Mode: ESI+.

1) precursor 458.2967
strong (>30%): 133.0862 [C6H13O3+] 89.0604 [C4H9O2+] 87.0447 [C4H7O2+]
medium (5-30%): 423.1723 405.1553 377.1597 359.1494 217.1437 [C11H21O4+] 177.1126 [C8H17O4+] 175.0969 [C8H15O4+] 173.1176 [C9H17O3+] 163.0963 [C7H15O4+] 131.0706 [C6H11O3+] 127.0759 [C7H11O2+] 103.0759 [C5H11O2+] 99.0445 [C5H7O2+] 85.0656 [C5H9O+]
weak (<5%): 423.1215 317.1385 207.1236 [C9H19O5+] 125.0604 [C7H9O2+] 109.0655 [C7H9O+]
Call: Likely formula C20H40O10 ([M+NH4]+, ion C20H44NO10+). Likely class: Organooxygen compounds. RT 214 s.
Possible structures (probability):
- 1,4,7,10,13,16,19,22,25,28-decaoxacyclotriacontane, C1COCCOCCOCCOCCOCCOCCOCCOCCOCCO1 as [M+NH4]+, p=0.15
- NCCOCCOCCOCCOCCOCCOCCOCCOCCOCCO as [M+H]+, p=0.11
- C=COCCOCCOCCOCCOCCOCCOCCOCCOCCO as [M+NH4]+ (in silico), p=0.08
- other, p=0.66

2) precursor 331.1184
strong (>30%): 331.1181 [C18H19O6+ precursor] 191.0706 [C11H11O3+ (loss of C7H8O3)] 98.9847
medium (5-30%): 313.1810 289.1067 [C16H17O5+ (loss of C2H2O)] 285.1852 257.1178 [C16H17O3+ (loss of C2H2O3)] 225.1273 [C16H17O+ (loss of C2H2O5)] 213.1282 [C15H17O+ (loss of C3H2O5)] 190.0623 [C11H10O3+•] 175.0396 [C10H7O3+ (loss of C8H12O3)] 163.0393 [C9H7O3+ (loss of C9H12O3)] 161.0597 [C10H9O2+ (loss of C8H10O4)] 149.0595 [C9H9O2+ (loss of C9H10O4)]
weak (<5%): 313.1445 285.1510 271.1340 211.1127 [C15H15O+ (loss of C3H4O5)] 173.0597 [C11H9O2+ (loss of C7H10O4)] 157.1015 [C12H13+ (loss of C6H6O6)] 147.1171 [C11H15+ (loss of C7H4O6)] 105.0701 [C8H9+]
Call: Ion formula probably C18H19O6+. RT 306 s.

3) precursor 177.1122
strong (>30%): 128.9512 115.0759 [C6H11O2+ (loss of C2H6O2)]
medium (5-30%): 158.9615 153.9562 146.9615 135.9456 107.9509 89.0605 [C4H9O2+ (loss of C4H8O2)] 88.9691
weak (<5%): 125.9614 90.9482
Call: Likely formula C8H16O4 ([M+H]+, ion C8H17O4+). RT 139 s.

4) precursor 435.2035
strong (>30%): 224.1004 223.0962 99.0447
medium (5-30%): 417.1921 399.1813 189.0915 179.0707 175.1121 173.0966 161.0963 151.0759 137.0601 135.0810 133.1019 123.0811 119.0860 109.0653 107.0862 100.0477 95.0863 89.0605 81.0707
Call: Fragments with one fitting formula: 133.1019 C10H13+, 123.0811 C8H11O+, 119.0860 C9H11+, 107.0862 C8H11+, 99.0447 C5H7O2+, 95.0863 C7H11+, 89.0605 C4H9O2+, 81.0707 C6H9+. Commonly read as 89.0605 (polyethylene glycol unit), though other structures fit. RT 252 s.

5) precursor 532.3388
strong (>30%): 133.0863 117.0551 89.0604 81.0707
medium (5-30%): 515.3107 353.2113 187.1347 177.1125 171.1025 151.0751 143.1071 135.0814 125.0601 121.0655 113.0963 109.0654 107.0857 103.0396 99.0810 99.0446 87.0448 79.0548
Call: Tentative formulas, best first: C29H46N3O6+ 0.81. Assuming C29H46N3O6+: main product ions: 187.1347 C10H19O3+, 171.1025 C9H15O3+, 151.0751 C9H11O2+, 143.1071 C8H15O2+, 135.0814 C9H11O+, 125.0601 C7H9O2+, 121.0655 C8H9O+, 117.0551 C5H9O3+, 113.0963 C7H13O+, 109.0654 C7H9O+, 107.0857 C8H11+, 103.0396 C4H7O3+, 99.0810 C6H11O+, 99.0446 C5H7O2+, 87.0448 C4H7O2+, 81.0707 C6H9+, 79.0548 C6H7+. RT 230 s.

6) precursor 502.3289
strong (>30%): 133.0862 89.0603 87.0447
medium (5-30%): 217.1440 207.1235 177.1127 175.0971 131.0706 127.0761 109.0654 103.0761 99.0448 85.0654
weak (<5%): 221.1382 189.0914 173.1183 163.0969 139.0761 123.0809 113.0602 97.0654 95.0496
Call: Tentative formulas, best first: C26H49NO6P+ 0.53. If right, neutral C26H48NO6P, [M+H]+. Assuming C26H49NO6P+: main product ions: 189.0914 C12H13O2+, 131.0706 C6H11O3+, 127.0761 C7H11O2+, 123.0809 C8H11O+, 113.0602 C6H9O2+, 109.0654 C7H9O+, 103.0761 C5H11O2+, 99.0448 C5H7O2+, 87.0447 C4H7O2+, 85.0654 C5H9O+. RT 217 s.

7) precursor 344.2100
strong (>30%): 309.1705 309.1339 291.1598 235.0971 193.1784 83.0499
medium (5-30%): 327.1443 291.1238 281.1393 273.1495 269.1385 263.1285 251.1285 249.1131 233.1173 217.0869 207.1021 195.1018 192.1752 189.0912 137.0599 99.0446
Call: Fragments with one fitting formula: 99.0446 C5H7O2+, 83.0499 C5H7O+. RT 221 s.

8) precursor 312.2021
strong (>30%): 161.0810 [C7H13O4+ (loss of C6H17NO3)] 151.0970 [C6H15O4+ (loss of C7H15NO3)] 99.0446 [C5H7O2+]
medium (5-30%): 295.1204 295.0826 294.1759 294.0993 277.1070 276.0925 267.1435 [C11H23O7+ (loss of C2H7N)] 249.0764 249.0410 231.1017 231.0683 217.0860 133.0866 [C6H13O3+ (loss of C7H17NO4)] 127.0398 [C6H7O3+ (loss of C7H23NO4)] 117.0552 [C5H9O3+ (loss of C8H21NO4)] 113.0237 [C5H5O3+ (loss of C8H25NO4)] 103.0397 [C4H7O3+] 89.0604 [C4H9O2+] 87.0448 [C4H7O2+]
Call: Ion formula probably C13H30NO7+. This ion alone may not settle the call. RT 156 s.

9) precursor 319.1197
strong (>30%): 319.1193 [C17H19O6+ precursor]
medium (5-30%): 301.1119 301.0735 287.1018 284.1210 273.1140 [C16H17O4+ (loss of CH2O2)] 273.0783 [C15H13O5+ (loss of C2H6O)] 266.1117 259.0618 [C14H11O5+ (loss of C3H8O)] 255.1015 [C16H15O3+ (loss of CH2O2 + H2O)] 245.1179 [C15H17O3+ (loss of C2H2O3)] 238.1167 231.1021 [C14H15O3+ (loss of C3H4O3)] 227.1077 [C15H15O2+ (loss of C2H4O4)] 217.0863 [C13H13O3+ (loss of C4H6O3)] 213.0922 [C14H13O2+ (loss of C3H6O4)] 199.1125 [C14H15O+ (loss of C3H4O5)] 185.0968 [C13H13O+ (loss of C4H6O5)] 161.0971 [C11H13O+ (loss of C6H6O5)] 131.0862 [C10H11+ (loss of C7H8O6)] 107.0860 [C8H11+] 97.0654 [C6H9O+]
Call: Ion formula probably C17H19O6+. This spectrum alone may not be enough to confirm it. RT 190 s.

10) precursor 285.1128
strong (>30%): 285.1128 [C17H17O4+ precursor] 181.0497 [C9H9O4+ (loss of C8H8)]
medium (5-30%): 268.1626 267.1379 250.1528 225.1284 207.1383 133.1018 [C10H13+ (loss of C7H4O4)] 121.1018 [C9H13+ (loss of C8H4O4)] 107.0861 [C8H11+ (loss of C9H6O4)] 81.0707 [C6H9+]
weak (<5%): 239.1436 239.1063 222.1583 211.1129 [C15H15O+ (loss of C2H2O3)] 204.1469 193.1227 145.1014 [C11H13+ (loss of C6H4O4)] 135.1175 119.0858 [C9H11+ (loss of C8H6O4)] 109.1015 95.0862 [C7H11+ (loss of C10H6O4)]
Call: Likely formula C17H16O4 ([M+H]+, ion C17H17O4+). RT 292 s.

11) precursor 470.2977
strong (>30%): 133.0862 [C6H13O3+] 99.0447 [C5H7O2+] 89.0604 [C4H9O2+]
medium (5-30%): 453.2693 [C21H41O10+ (loss of NH3)] 435.1592 417.1958 303.1808 259.1548 215.1275 [C11H19O4+] 187.1333 [C10H19O3+] 143.1069 [C8H15O2+] 117.0553 [C5H9O3+] 99.0810 [C6H11O+] 87.0448 [C4H7O2+] 81.0706 [C6H9+]
weak (<5%): 399.1814 177.1131 [C8H17O4+] 167.0710 143.0711 [C7H11O3+] 95.0862
Call: Likely formula C21H40O10 ([M+NH4]+, ion C21H44NO10+). RT 237 s.

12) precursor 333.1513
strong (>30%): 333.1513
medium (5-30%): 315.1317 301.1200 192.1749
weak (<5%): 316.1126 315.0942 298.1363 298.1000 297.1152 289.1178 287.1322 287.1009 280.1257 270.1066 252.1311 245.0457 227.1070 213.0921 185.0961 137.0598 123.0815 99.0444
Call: Ion formula probably C13H26NaO8+. This ion alone may not settle the call. RT 182 s.

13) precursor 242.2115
strong (>30%): 242.2118 [C14H28NO2+ precursor]
medium (5-30%): 225.1852 [C14H25O2+ (loss of NH3)] 210.1853 [C13H24NO+ (loss of CH4O)] 175.1488 [C13H19+ (loss of CH9NO2)] 133.1017 [C10H13+ (loss of C4H15NO2)] 119.0861 [C9H11+ (loss of C5H17NO2)] 109.1017 [C8H13+ (loss of C6H15NO2)] 95.0862 [C7H11+ (loss of C7H17NO2)] 93.0705 [C7H9+ (loss of C7H19NO2)] 83.0864 [C6H11+ (loss of C8H17NO2)] 81.0706 [C6H9+ (loss of C8H19NO2)]
weak (<5%): 196.8760 193.1589 [C13H21O+ (loss of CH7NO)] 147.1170 [C11H15+ (loss of C3H13NO2)] 137.0958 121.1010 [C9H13+ (loss of C5H15NO2)] 111.0809 [C7H11O+ (loss of C7H17NO)] 107.0861 [C8H11+ (loss of C6H17NO2)] 97.1018 [C7H13+ (loss of C7H15NO2)] 97.0654 [C6H9O+ (loss of C8H19NO)] 91.0547 [C7H7+ (loss of C7H21NO2)] 79.0548 [C6H7+ (loss of C8H21NO2)]
Call: [M+H]+ of C14H27NO2; a weak lead is methyl (Z)-13-aminotridec-8-enoate, COC(=O)CCCCCCC=CCCCCN or something close to it. RT 306 s.
Possible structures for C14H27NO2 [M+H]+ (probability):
- methyl (Z)-13-aminotridec-8-enoate, COC(=O)CCCCCCC=CCCCCN, p=0.55
- other, p=0.45

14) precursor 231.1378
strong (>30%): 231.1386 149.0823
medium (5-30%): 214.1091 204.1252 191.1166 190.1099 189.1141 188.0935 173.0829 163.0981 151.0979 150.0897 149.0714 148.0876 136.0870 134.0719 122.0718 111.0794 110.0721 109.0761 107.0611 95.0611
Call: Fragments with one fitting formula: 109.0761 C6H9N2+, 95.0611 C5H7N2+. RT 757 s.

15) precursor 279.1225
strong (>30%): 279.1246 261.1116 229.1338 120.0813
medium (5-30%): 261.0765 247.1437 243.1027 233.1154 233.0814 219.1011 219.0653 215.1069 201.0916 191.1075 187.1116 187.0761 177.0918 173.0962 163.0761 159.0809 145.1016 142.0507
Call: Losses from the precursor: 2 H2O to 243.1027, C2H6O to 233.0814, C2H4O2 to 219.1011, CH2O2 + H2O to 215.1069. Fragments with one fitting formula: 145.1016 C11H13+, 142.0507 C6H8NO3+, 120.0813 C8H10N+. Commonly read as 120.0813 (phenylalanine immonium), though other structures fit. RT 178 s.

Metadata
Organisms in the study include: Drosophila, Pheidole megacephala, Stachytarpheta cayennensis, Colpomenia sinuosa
Acquired on: Q Exactive
Latitude and longitude as deposited: 21.59 N, 157.96 W
Extract: methanol (100%)
Material: seawater dissolved organic matter
Method: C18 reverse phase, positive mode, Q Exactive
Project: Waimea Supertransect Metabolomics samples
